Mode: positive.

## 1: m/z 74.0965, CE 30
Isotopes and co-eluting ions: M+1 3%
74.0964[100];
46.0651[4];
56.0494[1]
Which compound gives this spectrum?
The ion is C4H12N+. Observed at 5.9 min.
Peaks: m/z 46.0651 C2H8N+ (C2H4 lost) | m/z 74.0964 C4H12N+ (precursor)

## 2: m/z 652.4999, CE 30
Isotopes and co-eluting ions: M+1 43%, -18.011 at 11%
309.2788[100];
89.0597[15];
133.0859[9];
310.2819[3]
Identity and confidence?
Tentatively CCCCCCCCC=CCCCCCCCC(=O)OCCOCCOCCOCCOCCOCCOCCOCCO or a related isomer (C34H66O10, [M+NH4]+). Observed at 6.2 min.
Possible structures for C34H66O10 [M+NH4]+ (probability): CCCCCCCCC=CCCCCCCCC(=O)OCCOCCOCCOCCOCCOCCOCCOCCO 0.58 | none of these 0.42
Peaks: m/z 309.2788 C20H37O2+

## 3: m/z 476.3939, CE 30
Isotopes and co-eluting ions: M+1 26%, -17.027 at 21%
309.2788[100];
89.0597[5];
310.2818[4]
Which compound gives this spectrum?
The ion is C26H54NO6+. Much of the strong signal is not assigned to this ion. Observed at 6.1 min.

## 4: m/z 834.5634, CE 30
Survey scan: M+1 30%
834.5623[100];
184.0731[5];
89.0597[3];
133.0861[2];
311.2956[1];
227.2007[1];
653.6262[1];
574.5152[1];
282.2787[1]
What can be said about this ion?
Low-mass fragments fit 133.0861 C6H13O3+, 89.0597 C4H9O2+. Formula: undetermined. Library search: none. Observed at 6.0 min.

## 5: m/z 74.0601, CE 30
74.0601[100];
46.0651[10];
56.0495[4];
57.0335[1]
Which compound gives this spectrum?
Tentatively Dimethylformamide, CN(C)C=O (C3H7NO, [M+H]+). The spectrum may be mixed. Observed at 5.9 min.
Possible structures for C3H7NO [M+H]+ (probability): Dimethylformamide, CN(C)C=O 0.68 | N-Methylacetamide, CNC(C)=O 0.03 | none of these 0.29
Peaks: m/z 46.0651 C2H8N+ (CO lost) | m/z 56.0495 C3H6N+ (H2O lost) | m/z 57.0335 C3H5O+ (NH3 lost) | m/z 74.0601 C3H8NO+ (precursor)

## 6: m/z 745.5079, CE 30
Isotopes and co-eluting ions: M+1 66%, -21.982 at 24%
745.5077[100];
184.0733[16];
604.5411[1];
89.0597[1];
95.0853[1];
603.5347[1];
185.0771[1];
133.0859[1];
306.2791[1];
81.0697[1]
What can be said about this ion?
Low-mass fragments fit 95.0853 C7H11+, 89.0597 C4H9O2+. Formula candidates: C39H70N4NaO8+ (100% of fragment height). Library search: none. Observed at 6.1 min.

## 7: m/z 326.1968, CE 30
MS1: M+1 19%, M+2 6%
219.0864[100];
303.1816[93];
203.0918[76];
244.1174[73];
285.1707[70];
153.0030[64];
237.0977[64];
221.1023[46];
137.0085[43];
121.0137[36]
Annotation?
Formula: undetermined. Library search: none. Observed at 6.1 min.

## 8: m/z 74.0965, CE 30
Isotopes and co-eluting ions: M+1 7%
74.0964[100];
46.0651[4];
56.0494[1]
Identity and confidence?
The ion is C4H12N+. Observed at 6.1 min.
Peaks: m/z 46.0651 C2H8N+ (C2H4 lost) | m/z 74.0964 C4H12N+ (precursor)

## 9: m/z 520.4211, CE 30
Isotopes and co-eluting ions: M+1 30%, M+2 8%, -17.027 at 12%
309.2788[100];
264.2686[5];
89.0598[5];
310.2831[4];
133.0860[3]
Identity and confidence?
C28H58NO7+; most likely C28H54O7 as [M+NH4]+. No structure assigned. Much of the strong signal is not assigned to this ion. Observed at 6.1 min.

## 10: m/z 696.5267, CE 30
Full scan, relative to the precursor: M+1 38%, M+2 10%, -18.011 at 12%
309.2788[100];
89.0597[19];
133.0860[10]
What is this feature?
Tentatively CCCCCCCCC=CCCCCCCCC(=O)OCCOCCOCCOCCOCCOCCOCCOCCOCCO or a related isomer (C36H70O11, [M+NH4]+). Observed at 6.1 min.
Possible structures for C36H70O11 [M+NH4]+ (probability): CCCCCCCCC=CCCCCCCCC(=O)OCCOCCOCCOCCOCCOCCOCCOCCOCCO 0.65 | none of these 0.35
Peaks: m/z 89.0597 C4H9O2+ | m/z 133.0860 C6H13O3+ | m/z 309.2788 C20H37O2+

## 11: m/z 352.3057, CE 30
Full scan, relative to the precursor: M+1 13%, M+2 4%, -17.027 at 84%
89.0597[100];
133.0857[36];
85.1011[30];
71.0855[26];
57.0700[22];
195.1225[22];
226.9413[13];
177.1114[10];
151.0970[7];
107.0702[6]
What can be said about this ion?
Tentatively 2-[2-[2-(2-decoxyethoxy)ethoxy]ethoxy]ethanol, CCCCCCCCCCOCCOCCOCCOCCO or a related isomer (C18H38O5, [M+NH4]+). Observed at 5.9 min.
Possible structures for C18H38O5 [M+NH4]+ (probability): 2-[2-[2-(2-decoxyethoxy)ethoxy]ethoxy]ethanol, CCCCCCCCCCOCCOCCOCCOCCO 0.57 | 2-[2-[2-[2-(8-methylnonoxy)ethoxy]ethoxy]ethoxy]ethanol, CC(C)CCCCCCCOCCOCCOCCOCCO 0.08 | none of these 0.35
Peaks: m/z 57.0700 C4H9+ | m/z 71.0855 C5H11+ | m/z 85.1011 C6H13+ | m/z 107.0702 C4H11O3+ | m/z 151.0970 C6H15O4+ | m/z 195.1225 C8H19O5+ (C10H23N lost)

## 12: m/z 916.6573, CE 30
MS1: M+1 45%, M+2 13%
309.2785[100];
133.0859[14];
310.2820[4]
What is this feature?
Tentatively CCCCCCCCC=CCCCCCCCC(=O)OCCOCCOCCOCCOCCOCCOCCOCCOCCOCCOCCOCCOCCOCCO or a related isomer (C46H90O16, [M+NH4]+). Observed at 5.9 min.
Peaks: m/z 133.0859 C6H13O3+ | m/z 309.2785 C20H37O2+

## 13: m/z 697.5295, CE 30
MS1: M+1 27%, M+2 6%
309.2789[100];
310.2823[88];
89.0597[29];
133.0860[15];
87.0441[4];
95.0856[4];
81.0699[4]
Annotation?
Tentatively CCCCCCCCC=CCCCCCCCC(=O)OCCOCCOCCOCCOCCOCCOCCOCCOCCO or a related isomer (C36H70O11, [M+NH4]+). What was isolated is the M+1 isotope of that ion. Observed at 6.1 min.

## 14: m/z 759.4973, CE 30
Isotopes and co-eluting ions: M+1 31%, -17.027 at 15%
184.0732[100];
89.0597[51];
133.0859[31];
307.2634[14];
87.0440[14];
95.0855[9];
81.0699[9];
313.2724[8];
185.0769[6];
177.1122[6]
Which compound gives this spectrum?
Low-mass fragments fit 133.0859 C6H13O3+, 95.0855 C7H11+, 89.0597 C4H9O2+, 87.0440 C4H7O2+, 81.0699 C6H9+. Formula: undetermined. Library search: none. Observed at 6.2 min.

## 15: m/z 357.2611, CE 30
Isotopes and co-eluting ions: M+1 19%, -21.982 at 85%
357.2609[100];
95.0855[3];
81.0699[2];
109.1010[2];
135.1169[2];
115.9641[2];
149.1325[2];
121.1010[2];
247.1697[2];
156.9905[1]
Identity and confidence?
Tentatively 2-[2-[2-(2-decoxyethoxy)ethoxy]ethoxy]ethanol, CCCCCCCCCCOCCOCCOCCOCCO or a related isomer (C18H38O5, [M+Na]+). Likely class: Organooxygen compounds. Another ion of the same compound would help confirm this. Observed at 5.9 min.
Peaks: m/z 81.0699 C6H9+ | m/z 95.0855 C7H11+ | m/z 109.1010 C8H13+ | m/z 121.1010 C9H13+ | m/z 135.1169 C10H15+ | m/z 149.1325 C11H17+ | m/z 357.2609 C18H38NaO5+ (precursor)

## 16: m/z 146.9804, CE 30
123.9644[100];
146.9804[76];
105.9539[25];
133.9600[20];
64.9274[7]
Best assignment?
Likely inorganic or metal-containing ion. Observed at 6.1 min.

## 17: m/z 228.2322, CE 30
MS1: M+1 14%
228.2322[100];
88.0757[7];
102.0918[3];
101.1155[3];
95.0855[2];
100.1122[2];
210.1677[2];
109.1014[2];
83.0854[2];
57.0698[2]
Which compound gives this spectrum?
[M+H]+ of C14H29NO; probably Tetradecanamide, CCCCCCCCCCCCCC(N)=O or a near isomer. Observed at 6.1 min.
Possible structures for C14H29NO [M+H]+ (probability): Tetradecanamide, CCCCCCCCCCCCCC(N)=O 0.77 | none of these 0.23
Peaks: m/z 57.0698 C4H9+ (C10H21NO lost) | m/z 83.0854 C6H11+ (C8H19NO lost) | m/z 88.0757 C4H10NO+ (C10H20 lost) | m/z 95.0855 C7H11+ (C7H19NO lost) | m/z 100.1122 C6H14N+ (C8H16O lost) | m/z 102.0918 C5H12NO+ (C9H18 lost) | m/z 109.1014 C8H13+ (C6H17NO lost) | m/z 228.2322 C14H30NO+ (precursor)

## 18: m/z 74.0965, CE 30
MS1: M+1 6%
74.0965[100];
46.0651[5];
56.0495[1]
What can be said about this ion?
The ion is C4H12N+. Likely class: Organonitrogen compounds. Observed at 6.1 min.
Peaks: m/z 46.0651 C2H8N+ (C2H4 lost) | m/z 74.0965 C4H12N+ (precursor)

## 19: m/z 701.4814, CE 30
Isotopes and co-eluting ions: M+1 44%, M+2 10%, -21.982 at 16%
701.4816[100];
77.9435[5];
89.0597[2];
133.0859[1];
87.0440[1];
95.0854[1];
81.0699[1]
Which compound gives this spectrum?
The ion is C36H70NaO11+. Another ion of the same compound would help confirm this. Observed at 6.1 min.

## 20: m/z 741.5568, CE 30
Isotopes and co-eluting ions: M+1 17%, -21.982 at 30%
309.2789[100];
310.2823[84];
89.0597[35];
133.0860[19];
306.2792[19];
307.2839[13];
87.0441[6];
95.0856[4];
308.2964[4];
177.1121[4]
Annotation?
C38H78NO12+; most likely C38H74O12 as [M+NH4]+. No structure assigned. What was isolated is the M+1 isotope of that ion. Observed at 6.1 min.

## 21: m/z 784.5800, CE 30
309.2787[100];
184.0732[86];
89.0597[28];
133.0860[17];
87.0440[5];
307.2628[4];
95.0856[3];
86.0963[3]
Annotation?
Low-mass fragments fit 133.0860 C6H13O3+, 89.0597 C4H9O2+, 87.0440 C4H7O2+. Formula: undetermined. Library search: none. The spectrum may be mixed. Observed at 6.1 min.

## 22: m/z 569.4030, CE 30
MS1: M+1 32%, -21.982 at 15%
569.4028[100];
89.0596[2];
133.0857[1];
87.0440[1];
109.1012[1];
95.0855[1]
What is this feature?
Tentatively CCCCCCCCC=CCCCCCCCC(=O)OCCOCCOCCOCCOCCOCCO or a related isomer (C30H58O8, [M+Na]+). Likely class: Fatty Acyls. Another ion of the same compound would help confirm this. Observed at 6.0 min.
Peaks: m/z 87.0440 C4H7O2+ | m/z 95.0855 C7H11+ | m/z 109.1012 C8H13+ | m/z 569.4028 C30H58NaO8+ (precursor)

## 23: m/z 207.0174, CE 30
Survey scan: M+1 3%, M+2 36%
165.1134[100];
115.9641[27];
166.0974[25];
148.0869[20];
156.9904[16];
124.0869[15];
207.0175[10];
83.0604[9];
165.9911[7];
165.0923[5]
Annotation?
Low-mass fragments fit 83.0604 C4H7N2+. Formula: undetermined. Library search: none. Observed at 5.9 min.

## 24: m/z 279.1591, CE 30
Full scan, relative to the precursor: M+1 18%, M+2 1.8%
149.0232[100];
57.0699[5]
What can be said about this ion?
Tentatively Dibutyl phthalate, CCCCOC(=O)c1ccccc1C(=O)OCCCC or a related isomer (C16H22O4, [M+H]+). Likely class: Benzene and substituted derivatives. Observed at 6.0 min.
Possible structures for C16H22O4 [M+H]+ (probability): Dibutyl phthalate, CCCCOC(=O)c1ccccc1C(=O)OCCCC 0.67 | Diisobutyl phthalate, CC(C)COC(=O)c1ccccc1C(=O)OCC(C)C 0.08 | none of these 0.25
Peaks: m/z 57.0699 C4H9+ | m/z 149.0232 C8H5O3+ (C8H18O lost)

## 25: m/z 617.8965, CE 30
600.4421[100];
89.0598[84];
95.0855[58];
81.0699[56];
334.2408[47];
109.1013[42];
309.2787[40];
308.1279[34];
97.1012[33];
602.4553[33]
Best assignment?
Low-mass fragments fit 109.1013 C8H13+, 97.1012 C7H13+, 95.0855 C7H11+, 89.0598 C4H9O2+, 81.0699 C6H9+. Formula: undetermined. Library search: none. The spectrum may be mixed. Observed at 6.1 min.

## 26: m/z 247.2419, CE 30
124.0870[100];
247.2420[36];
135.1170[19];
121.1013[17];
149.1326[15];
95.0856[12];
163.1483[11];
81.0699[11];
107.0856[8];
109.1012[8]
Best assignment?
The ion is C18H31+. The spectrum may be mixed. Observed at 6.2 min.

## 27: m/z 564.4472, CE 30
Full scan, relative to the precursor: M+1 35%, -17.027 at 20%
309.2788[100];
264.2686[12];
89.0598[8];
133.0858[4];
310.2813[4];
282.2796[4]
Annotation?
Tentatively CCCCCCCCC=CCCCCCCCC(=O)OCCOCCOCCOCCOCCOCCO or a related isomer (C30H58O8, [M+NH4]+). Observed at 6.0 min.
Possible structures for C30H58O8 [M+NH4]+ (probability): CCCCCCCCC=CCCCCCCCC(=O)OCCOCCOCCOCCOCCOCCO 0.69 | none of these 0.31
Peaks: m/z 264.2686 C18H34N+ | m/z 309.2788 C20H37O2+

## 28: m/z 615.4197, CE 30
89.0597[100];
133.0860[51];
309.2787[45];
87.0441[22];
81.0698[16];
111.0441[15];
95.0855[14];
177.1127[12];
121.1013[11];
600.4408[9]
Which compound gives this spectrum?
Low-mass fragments fit 133.0860 C6H13O3+, 121.1013 C9H13+, 111.0441 C6H7O2+, 95.0855 C7H11+, 89.0597 C4H9O2+, 87.0441 C4H7O2+, 81.0698 C6H9+. Formula: undetermined. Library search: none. The spectrum may be mixed. Observed at 6.1 min.

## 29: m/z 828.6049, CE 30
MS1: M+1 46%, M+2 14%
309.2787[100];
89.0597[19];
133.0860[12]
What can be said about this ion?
Tentatively CCCCCCCCC=CCCCCCCCC(=O)OCCOCCOCCOCCOCCOCCOCCOCCOCCOCCOCCOCCO or a related isomer (C42H82O14, [M+NH4]+). Observed at 6.0 min.
Possible structures for C42H82O14 [M+NH4]+ (probability): CCCCCCCCC=CCCCCCCCC(=O)OCCOCCOCCOCCOCCOCCOCCOCCOCCOCCOCCOCCO 0.68 | none of these 0.32
Peaks: m/z 89.0597 C4H9O2+ | m/z 133.0860 C6H13O3+ | m/z 309.2787 C20H37O2+

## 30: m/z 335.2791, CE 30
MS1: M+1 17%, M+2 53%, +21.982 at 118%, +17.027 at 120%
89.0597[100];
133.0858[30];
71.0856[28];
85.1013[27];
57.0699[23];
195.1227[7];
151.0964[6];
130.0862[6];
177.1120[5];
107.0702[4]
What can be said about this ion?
Tentatively 2-[2-[2-(2-decoxyethoxy)ethoxy]ethoxy]ethanol, CCCCCCCCCCOCCOCCOCCOCCO or a related isomer (C18H38O5, [M+H]+). Observed at 5.9 min.
Possible structures for C18H38O5 [M+H]+ (probability): 2-[2-[2-(2-decoxyethoxy)ethoxy]ethoxy]ethanol, CCCCCCCCCCOCCOCCOCCOCCO 0.69 | none of these 0.31
Peaks: m/z 57.0699 C4H9+ | m/z 71.0856 C5H11+ | m/z 85.1013 C6H13+ | m/z 107.0702 C4H11O3+ | m/z 151.0964 C6H15O4+ (C12H24O lost) | m/z 195.1227 C8H19O5+ (C10H20 lost)

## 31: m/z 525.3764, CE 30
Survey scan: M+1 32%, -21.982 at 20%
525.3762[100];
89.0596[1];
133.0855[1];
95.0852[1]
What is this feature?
C28H54NaO7+; most likely C28H54O7 as [M+Na]+. No structure assigned. Another ion of the same compound would help confirm this. Observed at 6.1 min.
Peaks: m/z 95.0852 C7H11+ | m/z 525.3762 C28H54NaO7+ (precursor)

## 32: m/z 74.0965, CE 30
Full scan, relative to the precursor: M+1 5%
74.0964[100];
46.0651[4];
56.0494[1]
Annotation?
The ion is C4H12N+. Observed at 6.0 min.
Peaks: m/z 46.0651 C2H8N+ (C2H4 lost) | m/z 74.0964 C4H12N+ (precursor)

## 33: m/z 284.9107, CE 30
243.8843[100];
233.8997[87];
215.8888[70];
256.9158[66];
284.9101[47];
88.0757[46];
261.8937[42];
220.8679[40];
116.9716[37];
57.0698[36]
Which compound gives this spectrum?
Likely inorganic or metal-containing ion. The spectrum may be mixed. Observed at 5.9 min.

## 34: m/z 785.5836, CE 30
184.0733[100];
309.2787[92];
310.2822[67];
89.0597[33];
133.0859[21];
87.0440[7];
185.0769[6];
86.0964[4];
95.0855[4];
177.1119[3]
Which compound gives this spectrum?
Low-mass fragments fit 133.0859 C6H13O3+, 89.0597 C4H9O2+, 87.0440 C4H7O2+. Formula: undetermined. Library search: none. Observed at 6.0 min.

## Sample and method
Source: Lacticaseibacillus casei
Instrument: Thermo Orbitrap Exploris 120
Sample: time: 2 hours; treatment: hydrogen peroxide oxidative stress; genotype: wild type; material: bacterial cells; medium: MRS; method: positive ion mode, reversed phase; dose: 1.5 mM
Study: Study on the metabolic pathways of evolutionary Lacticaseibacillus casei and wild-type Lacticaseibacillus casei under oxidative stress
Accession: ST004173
